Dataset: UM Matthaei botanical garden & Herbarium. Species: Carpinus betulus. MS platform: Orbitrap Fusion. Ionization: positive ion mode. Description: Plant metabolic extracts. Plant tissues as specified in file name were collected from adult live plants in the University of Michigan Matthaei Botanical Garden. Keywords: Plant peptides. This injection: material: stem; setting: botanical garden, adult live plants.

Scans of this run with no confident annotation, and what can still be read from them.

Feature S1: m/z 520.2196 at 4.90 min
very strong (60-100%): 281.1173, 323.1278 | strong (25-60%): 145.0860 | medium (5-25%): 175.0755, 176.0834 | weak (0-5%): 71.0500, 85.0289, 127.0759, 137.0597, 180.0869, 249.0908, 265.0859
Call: Formula candidates: C26H34NO10+ 0.19. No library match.

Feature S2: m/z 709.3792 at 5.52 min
very strong (60-100%): 691.3653 [C35H56NaO12+ (loss of H2O)], 709.3778 [C35H58NaO13+ precursor] | strong (25-60%): 647.3715, 663.3708 [C34H56NaO11+ (loss of CH2O2)] | medium (5-25%): 106.9328, 142.1817, 260.0182, 484.3167 [C28H45NaO5+•], 528.3069 [C29H45NaO7+•], 529.3146 [C29H46NaO7+]
Call: Best ion formula, uncertain: C35H58NaO13+. A better scan would help confirm this. Estimated probability 0.71.

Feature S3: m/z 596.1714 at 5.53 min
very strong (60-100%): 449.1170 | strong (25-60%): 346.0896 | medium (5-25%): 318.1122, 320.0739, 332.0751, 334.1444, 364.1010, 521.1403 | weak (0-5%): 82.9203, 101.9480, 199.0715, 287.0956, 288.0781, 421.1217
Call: Precursor loses C2H5NO2 to 521.1403. Formula candidates: C25H30N3O14+ 0.34. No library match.

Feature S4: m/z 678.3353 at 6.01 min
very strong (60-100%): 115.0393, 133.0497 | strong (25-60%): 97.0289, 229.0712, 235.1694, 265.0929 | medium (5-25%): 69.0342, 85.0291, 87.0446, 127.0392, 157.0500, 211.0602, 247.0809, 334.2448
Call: By mass alone: 127.0392 C6H7O3+, 115.0393 C5H7O3+, 97.0289 C5H5O2+, 87.0446 C4H7O2+, 85.0291 C4H5O2+, 69.0342 C4H5O+. No formula scored well. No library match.

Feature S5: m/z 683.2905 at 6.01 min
very strong (60-100%): 449.1267 [C16H26NaO13+], 683.2891 [C31H48NaO15+ precursor] | medium (5-25%): 334.2678, 413.2346 [C25H33O5+] | weak (0-5%): 74.0119, 243.0502 [C10H11O7+], 317.0872 [C13H17O9+], 331.2471 [C18H35O5+], 481.9084
Call: Best ion formula, uncertain: C31H48NaO15+. A better scan would help confirm this. Estimated probability 0.54.

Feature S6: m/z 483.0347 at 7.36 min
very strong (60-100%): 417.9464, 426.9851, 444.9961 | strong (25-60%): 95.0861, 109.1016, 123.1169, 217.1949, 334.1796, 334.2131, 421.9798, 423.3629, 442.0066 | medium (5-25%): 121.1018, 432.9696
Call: By mass alone: 123.1169 C9H15+, 121.1018 C9H13+, 109.1016 C8H13+, 95.0861 C7H11+. No formula scored well. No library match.

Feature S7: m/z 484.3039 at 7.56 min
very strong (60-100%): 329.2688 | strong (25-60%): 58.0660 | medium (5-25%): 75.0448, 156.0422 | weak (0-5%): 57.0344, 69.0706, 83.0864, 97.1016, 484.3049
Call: By mass alone: 75.0448 C3H7O2+, 58.0660 C3H8N+. Formula candidates: C22H47NO8P+ 0.45; C29H42NO5+ 0.16. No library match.

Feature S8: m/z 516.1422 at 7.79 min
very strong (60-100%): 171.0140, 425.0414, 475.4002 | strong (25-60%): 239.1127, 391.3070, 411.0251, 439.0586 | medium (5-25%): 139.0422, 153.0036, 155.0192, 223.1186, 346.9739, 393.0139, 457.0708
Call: No formula scored well. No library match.

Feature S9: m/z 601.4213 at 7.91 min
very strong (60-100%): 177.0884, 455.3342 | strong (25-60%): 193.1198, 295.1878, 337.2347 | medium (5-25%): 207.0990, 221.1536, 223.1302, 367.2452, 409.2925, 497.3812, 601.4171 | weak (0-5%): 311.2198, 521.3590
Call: Best ion formula, uncertain: C40H57O4+. A better scan would help confirm this.

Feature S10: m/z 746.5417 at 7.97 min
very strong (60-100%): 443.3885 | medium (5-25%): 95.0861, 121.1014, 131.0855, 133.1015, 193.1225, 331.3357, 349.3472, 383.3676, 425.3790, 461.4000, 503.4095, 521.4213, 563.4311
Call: By mass alone: 133.1015 C10H13+, 131.0855 C10H11+, 121.1014 C9H13+, 95.0861 C7H11+. No formula scored well. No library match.

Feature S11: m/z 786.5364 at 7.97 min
very strong (60-100%): 441.3728 [C30H49O2+] | medium (5-25%): 81.0705 [C6H9+], 95.0859 [C7H11+], 121.1014 [C9H13+], 131.0855 [C10H11+], 135.1172 [C10H15+], 145.1014 [C11H13+], 184.0739 [C9H12O4+•], 191.1072 [C12H15O2+], 381.3508 [C28H45+], 423.3635 [C30H47O+], 501.3947 [C32H53O4+], 561.4168 [C34H57O6+], 786.5336 [C42H76NO12+ precursor]
Call: C42H76NO12+; most likely C42H72O12 as [M+NH4]+. No structure assigned. Estimated probability 0.75.

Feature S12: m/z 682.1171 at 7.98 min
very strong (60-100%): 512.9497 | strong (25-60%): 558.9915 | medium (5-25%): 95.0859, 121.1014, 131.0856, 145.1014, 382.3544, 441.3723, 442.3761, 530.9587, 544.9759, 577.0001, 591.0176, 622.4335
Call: By mass alone: 145.1014 C11H13+, 131.0856 C10H11+, 121.1014 C9H13+, 95.0859 C7H11+. No formula scored well. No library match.

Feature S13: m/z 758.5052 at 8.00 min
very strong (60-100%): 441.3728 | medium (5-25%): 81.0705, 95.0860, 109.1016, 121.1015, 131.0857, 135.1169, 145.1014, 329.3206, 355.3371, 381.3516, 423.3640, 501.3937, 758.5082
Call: Formula candidates: C40H72NO12+ 0.52. Assuming C40H72NO12+: assigned ions: 501.3937 C32H53O4+, 441.3728 C30H49O2+, 381.3516 C28H45+, 355.3371 C26H43+, 329.3206 C24H41+, 145.1014 C11H13+, 135.1169 C10H15+, 131.0857 C10H11+, 121.1015 C9H13+, 109.1016 C8H13+, 95.0860 C7H11+, 81.0705 C6H9+. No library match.

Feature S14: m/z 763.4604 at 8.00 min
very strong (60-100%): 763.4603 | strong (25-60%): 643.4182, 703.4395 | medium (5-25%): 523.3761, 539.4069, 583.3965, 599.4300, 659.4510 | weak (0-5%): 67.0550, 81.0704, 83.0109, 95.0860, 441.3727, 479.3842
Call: Precursor loses C2H4O2 to 703.4395, C6H12O6 to 583.3965. No formula scored well. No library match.

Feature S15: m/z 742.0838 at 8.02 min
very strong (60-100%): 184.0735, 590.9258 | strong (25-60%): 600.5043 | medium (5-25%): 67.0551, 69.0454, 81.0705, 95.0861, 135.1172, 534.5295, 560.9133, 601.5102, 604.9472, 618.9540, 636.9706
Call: By mass alone: 135.1172 C10H15+, 95.0861 C7H11+, 81.0705 C6H9+, 69.0454 C3H5N2+, 67.0551 C5H7+. No formula scored well. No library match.

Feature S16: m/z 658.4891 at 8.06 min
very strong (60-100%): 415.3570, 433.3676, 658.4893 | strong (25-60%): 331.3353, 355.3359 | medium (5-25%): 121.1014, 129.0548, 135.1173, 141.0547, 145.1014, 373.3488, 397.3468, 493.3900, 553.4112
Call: By mass alone: 145.1014 C11H13+, 141.0547 C7H9O3+, 135.1173 C10H15+, 129.0548 C6H9O3+, 121.1014 C9H13+. No formula scored well. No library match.

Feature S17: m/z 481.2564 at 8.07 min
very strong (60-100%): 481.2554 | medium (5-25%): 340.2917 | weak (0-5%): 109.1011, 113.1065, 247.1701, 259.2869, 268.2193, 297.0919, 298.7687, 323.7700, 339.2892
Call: The ion is C27H38NaO6+. This ion alone may not settle the call.

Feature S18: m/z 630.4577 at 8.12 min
very strong (60-100%): 415.3573, 433.3680 [C28H49O3+] | strong (25-60%): 121.1014 [C9H13+], 131.0857 [C10H11+], 355.3361 | medium (5-25%): 81.0705 [C6H9+], 135.1169 [C10H15+], 141.0547 [C7H9O3+], 145.1014 [C11H13+], 303.3051 [C22H39+], 331.3355 [C24H43+], 373.3471 [C26H45O+], 397.3465, 493.3888 [C30H53O5+]
Call: Best ion formula, uncertain: C34H64NO9+. Estimated probability 0.56.

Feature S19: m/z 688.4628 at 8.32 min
very strong (60-100%): 431.3523 [C28H47O3+] | medium (5-25%): 139.0391 [C7H7O3+], 157.0497 [C7H9O4+], 319.2996 [C22H39O+] | weak (0-5%): 95.0497 [C6H7O+], 413.3423, 491.3716
Call: C36H66NO11+; most likely C36H62O11 as [M+NH4]+. No structure assigned. Estimated probability 0.88.

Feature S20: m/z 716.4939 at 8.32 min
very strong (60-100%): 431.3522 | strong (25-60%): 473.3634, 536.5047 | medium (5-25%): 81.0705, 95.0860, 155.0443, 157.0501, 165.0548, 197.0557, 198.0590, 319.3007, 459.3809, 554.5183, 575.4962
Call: By mass alone: 95.0860 C7H11+, 81.0705 C6H9+. No formula scored well. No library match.
